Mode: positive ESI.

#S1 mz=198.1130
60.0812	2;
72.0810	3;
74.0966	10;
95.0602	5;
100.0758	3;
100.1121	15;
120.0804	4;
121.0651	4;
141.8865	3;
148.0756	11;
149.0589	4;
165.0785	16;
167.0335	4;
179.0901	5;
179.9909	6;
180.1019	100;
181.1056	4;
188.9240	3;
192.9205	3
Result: [M+H]+ of C10H15NO3; a weak lead is Metanephrine, CNCC(O)c1ccc(O)c(OC)c1 or something close to it. Class: Phenols. RT = 0.4 min.
Structure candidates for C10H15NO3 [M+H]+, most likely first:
Metanephrine, CNCC(O)c1ccc(O)c(OC)c1: 32%
5-[1-hydroxy-2-(methylamino)ethyl]-2-methoxyphenol, CNCC(O)c1ccc(OC)c(O)c1: 4%
none of these: 64%
Assigned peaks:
180.1019 C10H14NO2+ (H2O lost)
165.0785 C9H11NO2+•
149.0589 C9H9O2+ (CH7NO lost)
148.0756 C9H10NO+ (CH6O2 lost)
120.0804 C8H10N+ (C2H6O3 lost)
100.1121 C6H14N+ (C4H2O3 lost)
74.0966 C4H12N+

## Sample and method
Species: Mus musculus
MS platform: Q Exactive
Sample metadata: method: C18 reverse phase, positive ESI, Q Exactive; sex: female; material: adrenal gland; extract: methanol-water (1:1)
Dataset: ABX 3D Mouse Plates 17-21
